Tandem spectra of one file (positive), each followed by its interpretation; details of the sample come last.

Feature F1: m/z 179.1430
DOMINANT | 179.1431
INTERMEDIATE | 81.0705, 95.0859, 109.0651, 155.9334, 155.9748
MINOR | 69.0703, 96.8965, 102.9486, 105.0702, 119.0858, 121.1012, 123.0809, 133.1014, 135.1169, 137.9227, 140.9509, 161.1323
Neutral losses: H2O to 161.1323, C2H6O to 133.1014, C4H8 to 123.0809. Ion C12H19O+, likely [M+H]+ of C12H18O; structure open. RT = 8.8 min

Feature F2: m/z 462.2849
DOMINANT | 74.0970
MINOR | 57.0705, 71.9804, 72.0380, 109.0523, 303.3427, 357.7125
Ion formula probably C26H40NO6+. This scan alone may not settle the call. RT = 8.8 min

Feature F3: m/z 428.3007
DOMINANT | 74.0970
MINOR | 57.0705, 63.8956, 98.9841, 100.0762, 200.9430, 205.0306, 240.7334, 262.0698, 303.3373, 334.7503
Ion formula probably C23H42NO6+. This scan alone may not settle the call. RT = 8.8 min

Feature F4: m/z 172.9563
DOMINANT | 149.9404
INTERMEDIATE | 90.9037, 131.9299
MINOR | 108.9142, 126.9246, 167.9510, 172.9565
Likely inorganic or metal-containing ion. RT = 8.8 min

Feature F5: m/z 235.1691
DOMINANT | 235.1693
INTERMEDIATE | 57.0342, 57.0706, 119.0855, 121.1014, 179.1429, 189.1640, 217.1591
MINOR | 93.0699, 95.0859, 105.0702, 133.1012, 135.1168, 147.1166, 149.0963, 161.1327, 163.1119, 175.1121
Neutral losses: H2O to 217.1591, CH2O2 to 189.1640. Ion C15H23O2+, likely [M+H]+ of C15H22O2; structure open. RT = 8.9 min

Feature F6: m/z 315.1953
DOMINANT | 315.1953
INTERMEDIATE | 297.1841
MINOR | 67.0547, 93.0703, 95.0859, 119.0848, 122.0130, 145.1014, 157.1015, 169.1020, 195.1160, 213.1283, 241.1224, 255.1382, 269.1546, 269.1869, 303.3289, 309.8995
Neutral losses: C2H6O to 269.1546. Composition C20H27O3+; not identified further. RT = 8.9 min

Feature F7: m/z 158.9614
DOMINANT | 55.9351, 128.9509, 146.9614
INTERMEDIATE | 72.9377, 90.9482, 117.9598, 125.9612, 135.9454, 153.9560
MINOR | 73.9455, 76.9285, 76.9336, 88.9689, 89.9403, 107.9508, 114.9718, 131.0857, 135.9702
Likely inorganic or metal-containing ion. RT = 8.9 min

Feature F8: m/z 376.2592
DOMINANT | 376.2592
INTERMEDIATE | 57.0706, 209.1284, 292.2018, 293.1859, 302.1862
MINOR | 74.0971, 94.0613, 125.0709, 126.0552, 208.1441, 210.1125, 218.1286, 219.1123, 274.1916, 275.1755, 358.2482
[M+H]+ of C21H33N3O3, probably CC(C)(C)C(=O)Nc1cc(NC(=O)C(C)(C)C)cc(NC(=O)C(C)(C)C)c1. RT = 8.9 min.
Ranked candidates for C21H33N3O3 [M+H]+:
CC(C)(C)C(=O)Nc1cc(NC(=O)C(C)(C)C)cc(NC(=O)C(C)(C)C)c1 0.75
none of these 0.25

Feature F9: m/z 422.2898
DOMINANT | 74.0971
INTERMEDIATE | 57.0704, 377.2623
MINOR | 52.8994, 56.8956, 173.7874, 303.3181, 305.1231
Ion formula probably C24H40NO5+. This scan alone may not settle the call. RT = 9.0 min

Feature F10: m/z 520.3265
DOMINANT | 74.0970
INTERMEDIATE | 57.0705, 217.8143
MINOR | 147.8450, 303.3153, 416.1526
Low-mass fragments fit 74.0970 C4H12N+. Ranked ion formulas (unconfirmed): C29H46NO7+ (43% of fragment height). RT = 9.0 min

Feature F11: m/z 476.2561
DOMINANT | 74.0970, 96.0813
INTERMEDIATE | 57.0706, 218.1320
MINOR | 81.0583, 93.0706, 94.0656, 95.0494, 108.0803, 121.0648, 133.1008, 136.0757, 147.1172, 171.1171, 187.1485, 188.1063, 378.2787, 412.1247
Low-mass fragments fit 147.1172 C11H15+, 136.0757 C8H10NO+, 96.0813 C6H10N+, 94.0656 C6H8N+, 74.0970 C4H12N+. RT = 9.0 min

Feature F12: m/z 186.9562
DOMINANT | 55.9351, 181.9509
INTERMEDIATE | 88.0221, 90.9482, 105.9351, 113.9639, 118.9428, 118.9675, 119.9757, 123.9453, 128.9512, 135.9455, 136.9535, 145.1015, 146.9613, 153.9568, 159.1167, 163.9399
Likely inorganic or metal-containing ion. RT = 9.0 min

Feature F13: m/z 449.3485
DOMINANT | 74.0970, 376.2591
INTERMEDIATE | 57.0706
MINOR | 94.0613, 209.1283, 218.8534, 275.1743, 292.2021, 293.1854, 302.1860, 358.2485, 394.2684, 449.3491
Low-mass fragments fit 74.0970 C4H12N+. Ranked ion formulas (unconfirmed): C25H45N4O3+ (65% of fragment height). If right, neutral C25H44N4O3, [M+H]+. RT = 9.0 min

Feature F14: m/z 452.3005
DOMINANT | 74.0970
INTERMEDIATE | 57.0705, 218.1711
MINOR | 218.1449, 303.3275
Ion formula probably C25H42NO6+. This scan alone may not settle the call. RT = 9.0 min

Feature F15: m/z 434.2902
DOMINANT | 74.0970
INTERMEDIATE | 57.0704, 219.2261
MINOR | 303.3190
Ion formula probably C25H40NO5+. This ion alone may not settle the call. RT = 9.0 min

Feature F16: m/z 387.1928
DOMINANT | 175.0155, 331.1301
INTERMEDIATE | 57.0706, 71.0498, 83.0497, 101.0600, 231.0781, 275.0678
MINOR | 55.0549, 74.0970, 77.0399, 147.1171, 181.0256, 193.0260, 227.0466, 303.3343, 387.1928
Neutral losses: C4H8 to 331.1301. Ion formula probably C21H27N2O5+. RT = 9.1 min

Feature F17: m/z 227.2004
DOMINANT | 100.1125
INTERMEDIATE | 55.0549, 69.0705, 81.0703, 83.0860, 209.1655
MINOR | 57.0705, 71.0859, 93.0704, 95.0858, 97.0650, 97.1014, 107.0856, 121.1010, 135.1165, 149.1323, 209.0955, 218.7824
Composition C14H27O2+; not identified further. RT = 9.1 min

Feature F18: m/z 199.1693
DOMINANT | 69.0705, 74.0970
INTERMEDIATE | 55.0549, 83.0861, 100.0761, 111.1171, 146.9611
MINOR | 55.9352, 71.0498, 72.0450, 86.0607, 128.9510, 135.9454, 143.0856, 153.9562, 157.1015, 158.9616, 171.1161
Composition C12H23O2+; not identified further. RT = 9.1 min.
Ranked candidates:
CC(C)C(=O)OCC(C)(C)C(O)C(C)C as [M+H-H2O]+ 0.12
[(E)-6-methylhept-4-enyl] 2-methylpropanoate, CC(C)C=CCCCOC(=O)C(C)C as [M+H]+ 0.03
none of these 0.85

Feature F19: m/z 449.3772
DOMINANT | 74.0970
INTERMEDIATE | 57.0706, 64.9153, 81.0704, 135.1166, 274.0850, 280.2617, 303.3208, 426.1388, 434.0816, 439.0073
Neutral losses: C6H10O4 to 303.3208. Low-mass fragments fit 81.0704 C6H9+, 74.0970 C4H12N+. RT = 9.1 min

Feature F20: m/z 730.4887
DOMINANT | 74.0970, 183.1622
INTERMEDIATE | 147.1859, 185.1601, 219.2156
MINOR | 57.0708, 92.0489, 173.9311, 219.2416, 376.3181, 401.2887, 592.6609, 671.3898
Low-mass fragments fit 74.0970 C4H12N+. Ranked ion formulas (unconfirmed): C42H68NO9+ (46% of fragment height). RT = 9.1 min

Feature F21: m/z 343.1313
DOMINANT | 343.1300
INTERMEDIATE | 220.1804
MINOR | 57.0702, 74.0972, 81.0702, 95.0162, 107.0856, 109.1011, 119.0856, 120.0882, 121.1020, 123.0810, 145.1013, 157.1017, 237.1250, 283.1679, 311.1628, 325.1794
Low-mass fragments fit 157.1017 C12H13+, 145.1013 C11H13+, 119.0856 C9H11+, 107.0856 C8H11+, 81.0702 C6H9+. RT = 9.1 min

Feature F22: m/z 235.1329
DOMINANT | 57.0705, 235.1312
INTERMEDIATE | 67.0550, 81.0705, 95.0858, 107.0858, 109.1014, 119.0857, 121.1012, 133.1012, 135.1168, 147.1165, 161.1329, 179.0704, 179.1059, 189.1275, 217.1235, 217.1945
Neutral losses: H2O to 217.1235, CH2O2 to 189.1275, C4H8 to 179.0704, C2H2O3 to 161.1329. Low-mass fragments fit 161.1329 C12H17+, 133.1012 C10H13+, 121.1012 C9H13+, 119.0857 C9H11+, 81.0705 C6H9+. RT = 9.1 min

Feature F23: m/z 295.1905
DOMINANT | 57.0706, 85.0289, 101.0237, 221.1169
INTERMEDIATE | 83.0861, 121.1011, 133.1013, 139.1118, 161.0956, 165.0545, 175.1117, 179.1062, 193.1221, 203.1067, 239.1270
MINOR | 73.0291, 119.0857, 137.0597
Ion C17H27O4+, likely [M+H]+ of C17H26O4; structure open. RT = 9.1 min

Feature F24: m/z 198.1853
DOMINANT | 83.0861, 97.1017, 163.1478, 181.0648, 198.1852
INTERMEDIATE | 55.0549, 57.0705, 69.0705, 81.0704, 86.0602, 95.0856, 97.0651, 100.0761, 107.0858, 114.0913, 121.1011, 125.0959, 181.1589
Neutral losses: NH3 to 181.1589, H2O + NH3 to 163.1478. Composition C12H24NO+; not identified further. RT = 9.2 min

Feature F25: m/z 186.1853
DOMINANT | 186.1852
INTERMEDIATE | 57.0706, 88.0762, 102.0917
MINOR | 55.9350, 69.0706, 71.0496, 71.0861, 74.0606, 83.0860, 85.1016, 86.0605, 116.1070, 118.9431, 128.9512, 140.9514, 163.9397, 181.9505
[M+H]+ of C11H23NO; probably undecanamide, CCCCCCCCCCC(N)=O or a near isomer. RT = 9.2 min.
Ranked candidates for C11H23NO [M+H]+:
undecanamide, CCCCCCCCCCC(N)=O 0.73
none of these 0.27

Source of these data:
Source given for the study: environmental samples
Instrument: Q Exactive
Setting: shipboard incubation experiment
Method: LC-MS/MS positive mode, Q Exactive
Material: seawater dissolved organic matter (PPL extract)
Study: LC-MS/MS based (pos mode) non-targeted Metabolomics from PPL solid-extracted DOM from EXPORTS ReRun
Tags: dom, EXPORTS, Marine Metabolomics
